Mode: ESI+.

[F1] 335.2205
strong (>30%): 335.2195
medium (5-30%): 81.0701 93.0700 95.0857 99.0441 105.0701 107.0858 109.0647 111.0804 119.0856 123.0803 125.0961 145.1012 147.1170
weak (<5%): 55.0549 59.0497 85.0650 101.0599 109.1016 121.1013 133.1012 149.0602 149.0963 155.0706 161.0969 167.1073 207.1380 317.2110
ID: Composition C20H31O4+; not identified further. This scan alone may not settle the call. (p = 0.96). tR 182 s.
Peak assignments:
- 55.0549 C4H7+
- 59.0497 C3H7O+
- 81.0701 C6H9+
- 85.0650 C5H9O+
- 93.0700 C7H9+
- 95.0857 C7H11+
- 99.0441 C5H7O2+
- 101.0599 C5H9O2+
- 105.0701 C8H9+
- 107.0858 C8H11+
- 109.0647 C7H9O+
- 109.1016 C8H13+
- 111.0804 C7H11O+
- 119.0856 C9H11+
- 121.1013 C9H13+
- 123.0803 C8H11O+
- 125.0961 C8H13O+
- 133.1012 C10H13+
- 145.1012 C11H13+
- 147.1170 C11H15+
- 149.0602 C9H9O2+
- 149.0963 C10H13O+
- 155.0706 C8H11O3+
- 161.0969 C11H13O+
- 167.1073 C10H15O2+
- 207.1380 C13H19O2+
- 317.2110 C20H29O3+ (H2O lost)
- 335.2195 C20H31O4+ precursor

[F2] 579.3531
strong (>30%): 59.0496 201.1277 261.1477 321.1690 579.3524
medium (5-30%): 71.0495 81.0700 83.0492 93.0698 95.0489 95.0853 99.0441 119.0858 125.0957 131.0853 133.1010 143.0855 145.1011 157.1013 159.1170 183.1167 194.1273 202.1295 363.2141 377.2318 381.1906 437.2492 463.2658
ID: Composition C32H51O9+; not identified further. This scan alone may not settle the call. (p = 0.95). tR 204 s.
Peak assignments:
- 59.0496 C3H7O+
- 71.0495 C4H7O+
- 81.0700 C6H9+
- 83.0492 C5H7O+
- 93.0698 C7H9+
- 95.0489 C6H7O+
- 95.0853 C7H11+
- 99.0441 C5H7O2+
- 119.0858 C9H11+
- 125.0957 C8H13O+
- 131.0853 C10H11+
- 133.1010 C10H13+
- 143.0855 C11H11+
- 145.1011 C11H13+
- 157.1013 C12H13+
- 159.1170 C12H15+
- 183.1167 C14H15+
- 201.1277 C14H17O+
- 261.1477 C16H21O3+
- 321.1690 C18H25O5+
- 377.2318 C22H33O5+
- 381.1906 C20H29O7+
- 579.3524 C32H51O9+ precursor

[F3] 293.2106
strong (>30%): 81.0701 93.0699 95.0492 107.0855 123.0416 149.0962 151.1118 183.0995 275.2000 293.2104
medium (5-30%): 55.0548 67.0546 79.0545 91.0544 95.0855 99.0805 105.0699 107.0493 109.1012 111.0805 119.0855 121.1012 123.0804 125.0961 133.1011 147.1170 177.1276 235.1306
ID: Composition C18H29O3+; not identified further. Class: Fatty Acyls. (p = 1.00). tR 207 s.
Peak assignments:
- 55.0548 C4H7+
- 67.0546 C5H7+
- 79.0545 C6H7+
- 81.0701 C6H9+
- 91.0544 C7H7+
- 93.0699 C7H9+
- 95.0492 C6H7O+
- 95.0855 C7H11+
- 99.0805 C6H11O+
- 105.0699 C8H9+
- 107.0493 C7H7O+
- 107.0855 C8H11+
- 109.1012 C8H13+
- 111.0805 C7H11O+
- 119.0855 C9H11+
- 121.1012 C9H13+
- 123.0804 C8H11O+
- 125.0961 C8H13O+
- 133.1011 C10H13+
- 147.1170 C11H15+
- 149.0962 C10H13O+
- 151.1118 C10H15O+
- 177.1276 C12H17O+
- 275.2000 C18H27O2+ (H2O lost)
- 293.2104 C18H29O3+ precursor

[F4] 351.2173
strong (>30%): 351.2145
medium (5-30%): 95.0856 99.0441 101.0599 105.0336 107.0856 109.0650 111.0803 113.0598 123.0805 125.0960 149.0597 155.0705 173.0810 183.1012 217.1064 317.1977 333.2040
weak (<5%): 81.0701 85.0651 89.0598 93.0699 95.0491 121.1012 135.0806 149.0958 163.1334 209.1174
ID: Best ion formula, uncertain: C20H31O5+. This scan alone may not settle the call. (p = 0.85). tR 181 s.
Peak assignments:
- 81.0701 C6H9+
- 85.0651 C5H9O+
- 93.0699 C7H9+
- 95.0491 C6H7O+
- 95.0856 C7H11+
- 99.0441 C5H7O2+
- 101.0599 C5H9O2+
- 105.0336 C7H5O+
- 107.0856 C8H11+
- 109.0650 C7H9O+
- 111.0803 C7H11O+
- 113.0598 C6H9O2+
- 121.1012 C9H13+
- 123.0805 C8H11O+
- 125.0960 C8H13O+
- 135.0806 C9H11O+
- 149.0597 C9H9O2+
- 149.0958 C10H13O+
- 155.0705 C8H11O3+
- 163.1334 C8H19O3+
- 173.0810 C8H13O4+
- 183.1012 C10H15O3+
- 209.1174 C12H17O3+
- 217.1064 C10H17O5+
- 351.2145 C20H31O5+ precursor

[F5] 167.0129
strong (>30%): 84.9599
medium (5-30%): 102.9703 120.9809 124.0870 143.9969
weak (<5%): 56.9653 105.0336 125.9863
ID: Probably not a sample metabolite as such: calcium adduct ion, CaC5H7N2O2+. (p = 0.89). tR 206 s.

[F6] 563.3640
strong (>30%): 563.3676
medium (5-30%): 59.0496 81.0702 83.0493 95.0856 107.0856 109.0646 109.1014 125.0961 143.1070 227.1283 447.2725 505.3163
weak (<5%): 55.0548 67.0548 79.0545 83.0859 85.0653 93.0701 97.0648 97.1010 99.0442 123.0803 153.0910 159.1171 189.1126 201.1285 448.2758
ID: Fragments with one fitting formula: 159.1171 C12H15+, 143.1070 C8H15O2+, 109.1014 C8H13+, 107.0856 C8H11+, 97.1010 C7H13+, 95.0856 C7H11+, 93.0701 C7H9+, 85.0653 C5H9O+, 83.0859 C6H11+, 81.0702 C6H9+, 79.0545 C6H7+, 67.0548 C5H7+, 59.0496 C3H7O+, 55.0548 C4H7+. Formula: undetermined. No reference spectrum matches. tR 199 s.

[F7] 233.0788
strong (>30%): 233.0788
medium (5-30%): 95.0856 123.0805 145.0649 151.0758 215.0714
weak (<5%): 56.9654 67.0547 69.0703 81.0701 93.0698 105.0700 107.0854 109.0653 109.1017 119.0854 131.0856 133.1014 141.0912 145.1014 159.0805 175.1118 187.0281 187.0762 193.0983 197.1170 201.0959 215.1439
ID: C11H14NaO4+; most likely C11H14O4 as [M+Na]+. No structure assigned. (p = 0.90). tR 169 s.
Candidates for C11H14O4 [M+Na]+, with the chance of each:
- COc1ccc(CCC(=O)O)cc1OC: 0.13
- other: 0.87
Peak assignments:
- 67.0547 C5H7+
- 69.0703 C5H9+
- 81.0701 C6H9+
- 93.0698 C7H9+
- 95.0856 C7H11+
- 105.0700 C8H9+
- 107.0854 C8H11+
- 109.0653 C7H9O+
- 109.1017 C8H13+
- 119.0854 C9H11+
- 123.0805 C8H11O+
- 131.0856 C10H11+
- 141.0912 C8H13O2+ (C3HNaO2 lost)
- 145.0649 C10H9O+ (CH5NaO3 lost)
- 151.0758 C9H11O2+ (C2H3NaO2 lost)
- 159.0805 C11H11O+ (H3NaO3 lost)
- 233.0788 C11H14NaO4+ precursor

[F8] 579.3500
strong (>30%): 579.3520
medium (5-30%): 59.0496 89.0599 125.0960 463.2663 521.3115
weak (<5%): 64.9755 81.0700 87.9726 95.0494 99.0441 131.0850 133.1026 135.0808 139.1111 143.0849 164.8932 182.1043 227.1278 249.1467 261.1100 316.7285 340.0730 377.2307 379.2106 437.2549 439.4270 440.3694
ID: Fragments with one fitting formula: 143.0849 C11H11+, 135.0808 C9H11O+, 131.0850 C10H11+, 89.0599 C4H9O2+, 81.0700 C6H9+, 59.0496 C3H7O+. Possible markers: 89.0599 (polyethylene glycol unit). Formula: undetermined. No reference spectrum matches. tR 176 s.

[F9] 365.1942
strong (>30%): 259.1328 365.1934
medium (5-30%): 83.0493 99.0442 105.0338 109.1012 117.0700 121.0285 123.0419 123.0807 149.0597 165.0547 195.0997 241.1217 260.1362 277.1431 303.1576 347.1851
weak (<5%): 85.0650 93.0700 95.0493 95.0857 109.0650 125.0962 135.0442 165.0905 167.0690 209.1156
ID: Best ion formula, uncertain: C20H29O6+. This scan alone may not settle the call. (p = 0.81). tR 168 s.
Peak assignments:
- 83.0493 C5H7O+
- 95.0493 C6H7O+
- 95.0857 C7H11+
- 99.0442 C5H7O2+
- 105.0338 C7H5O+
- 109.0650 C7H9O+
- 109.1012 C8H13+
- 117.0700 C9H9+
- 121.0285 C7H5O2+
- 123.0807 C8H11O+
- 125.0962 C8H13O+
- 135.0442 C8H7O2+
- 149.0597 C9H9O2+
- 165.0547 C9H9O3+
- 259.1328 C16H19O3+
- 277.1431 C16H21O4+ (C4H8O2 lost)
- 303.1576 C18H23O4+ (C2H6O2 lost)
- 347.1851 C20H27O5+ (H2O lost)
- 365.1934 C20H29O6+ precursor

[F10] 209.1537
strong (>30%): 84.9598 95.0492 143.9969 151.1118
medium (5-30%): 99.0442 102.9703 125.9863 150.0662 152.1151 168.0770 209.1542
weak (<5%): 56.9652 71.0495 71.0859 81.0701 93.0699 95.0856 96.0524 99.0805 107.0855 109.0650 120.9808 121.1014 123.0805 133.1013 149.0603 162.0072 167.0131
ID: C13H21O2+; most likely C13H20O2 as [M+H]+. No structure assigned. Much of the strong signal is not assigned to this ion. tR 196 s.

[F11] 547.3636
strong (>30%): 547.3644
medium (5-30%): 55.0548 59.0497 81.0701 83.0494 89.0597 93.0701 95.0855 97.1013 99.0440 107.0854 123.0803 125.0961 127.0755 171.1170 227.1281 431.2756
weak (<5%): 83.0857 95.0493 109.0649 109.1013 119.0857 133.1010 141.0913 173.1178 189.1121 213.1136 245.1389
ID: Best ion formula, uncertain: C30H52NaO7+. The call may need more than this one scan. (p = 0.63). tR 208 s.
Peak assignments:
- 55.0548 C4H7+
- 59.0497 C3H7O+
- 81.0701 C6H9+
- 83.0494 C5H7O+
- 83.0857 C6H11+
- 93.0701 C7H9+
- 95.0493 C6H7O+
- 95.0855 C7H11+
- 97.1013 C7H13+
- 99.0440 C5H7O2+
- 107.0854 C8H11+
- 109.0649 C7H9O+
- 109.1013 C8H13+
- 119.0857 C9H11+
- 123.0803 C8H11O+
- 125.0961 C8H13O+
- 127.0755 C7H11O2+
- 133.1010 C10H13+
- 141.0913 C8H13O2+
- 171.1170 C13H15+
- 173.1178 C9H17O3+
- 189.1121 C9H17O4+
- 227.1281 C12H19O4+
- 245.1389 C12H21O5+
- 431.2756 C24H40NaO5+
- 547.3644 C30H52NaO7+ precursor

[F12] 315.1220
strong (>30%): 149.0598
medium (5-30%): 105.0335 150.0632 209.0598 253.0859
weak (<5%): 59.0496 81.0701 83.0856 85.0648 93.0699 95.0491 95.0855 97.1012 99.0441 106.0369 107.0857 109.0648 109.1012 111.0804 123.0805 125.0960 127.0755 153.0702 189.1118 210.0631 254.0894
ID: [M+H]+ of C18H18O5; a weak lead is Diethylene glycol dibenzoate, O=C(OCCOCCOC(=O)c1ccccc1)c1ccccc1 or something close to it. (p = 0.54). tR 188 s.
Peak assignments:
- 59.0496 C3H7O+
- 93.0699 C7H9+
- 105.0335 C7H5O+
- 149.0598 C9H9O2+
- 209.0598 C14H9O2+
- 253.0859 C16H13O3+ (C2H6O2 lost)

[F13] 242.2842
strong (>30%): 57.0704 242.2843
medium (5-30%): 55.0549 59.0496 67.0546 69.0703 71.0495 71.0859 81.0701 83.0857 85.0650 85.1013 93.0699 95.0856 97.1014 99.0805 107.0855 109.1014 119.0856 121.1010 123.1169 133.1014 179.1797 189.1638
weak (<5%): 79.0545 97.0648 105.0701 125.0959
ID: Composition C16H36N+; not identified further. tR 224 s.

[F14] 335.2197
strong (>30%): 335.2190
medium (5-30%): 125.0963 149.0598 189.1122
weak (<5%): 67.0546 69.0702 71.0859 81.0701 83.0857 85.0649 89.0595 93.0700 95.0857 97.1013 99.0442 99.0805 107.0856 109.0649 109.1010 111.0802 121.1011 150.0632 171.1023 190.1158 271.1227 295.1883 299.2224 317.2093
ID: C18H32NaO4+; most likely C18H32O4 as [M+Na]+. No structure assigned. This scan alone may not settle the call. (p = 0.91). tR 212 s.
Peak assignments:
- 67.0546 C5H7+
- 69.0702 C5H9+
- 71.0859 C5H11+
- 81.0701 C6H9+
- 83.0857 C6H11+
- 85.0649 C5H9O+
- 93.0700 C7H9+
- 95.0857 C7H11+
- 97.1013 C7H13+
- 99.0442 C5H7O2+
- 99.0805 C6H11O+
- 107.0856 C8H11+
- 109.0649 C7H9O+
- 109.1010 C8H13+
- 111.0802 C7H11O+
- 121.1011 C9H13+
- 125.0963 C8H13O+
- 149.0598 C9H9O2+
- 171.1023 C9H15O3+
- 189.1122 C9H17O4+
- 295.1883 C15H28NaO4+ (C3H4 lost)
- 299.2224 C17H31O4+ (CHNa lost)
- 317.2093 C18H30NaO3+ (H2O lost)
- 335.2190 C18H32NaO4+ precursor

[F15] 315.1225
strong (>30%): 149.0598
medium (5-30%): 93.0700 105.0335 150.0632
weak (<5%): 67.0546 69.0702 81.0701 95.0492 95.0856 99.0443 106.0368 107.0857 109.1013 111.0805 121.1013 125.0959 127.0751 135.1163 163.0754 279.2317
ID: Likely Diethylene glycol dibenzoate, O=C(OCCOCCOC(=O)c1ccccc1)c1ccccc1 (C18H18O5, [M+H]+). (p = 0.83). tR 199 s.
Candidates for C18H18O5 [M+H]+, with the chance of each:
- Diethylene glycol dibenzoate, O=C(OCCOCCOC(=O)c1ccccc1)c1ccccc1: 0.83
- other: 0.17
Peak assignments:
- 93.0700 C7H9+
- 105.0335 C7H5O+ benzoyl
- 149.0598 C9H9O2+ (*CCOC(=O)c1ccccc1)

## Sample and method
Sample origin: Homo sapiens
MS platform: Q Exactive
Run details: time: day 5; method: C18 reverse phase, positive ESI, Q Exactive; extract: ethanol-water (9:1); material: arm skin swab
